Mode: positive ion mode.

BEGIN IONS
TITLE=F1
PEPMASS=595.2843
79.046 10
132.097 9
159.132 7
173.147 8
176.988 36
203.047 19
265.009 14
282.274 17
283.021 85
313.272 100 C19H37O3+
314.277 10
314.378 9
315.271 8
329.202 8
330.195 13
345.234 8
357.049 23
400.909 13
415.221 21 C19H37NaO6P+ (loss of C6H12O6)
416.219 13
423.263 12
433.230 23 C19H39NaO7P+ (loss of C6H10O5)
434.231 13
465.957 10
500.209 9
505.329 7
521.282 9 C23H47NaO9P+ (loss of C2H2O3)
595.282 74
END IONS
A weak lead: LPI 16:0, C25H49O12P, [M+Na]+. Confidence 0.58. It comes off at 391 s.

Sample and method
Species: Homo sapiens
Mass spectrometer: maXis
Method: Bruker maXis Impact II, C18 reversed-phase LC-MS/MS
Clinical group: cystic fibrosis
Material: sputum
Extract: ethyl acetate and methanol
Project: Longitudinal CF Sputum Samples
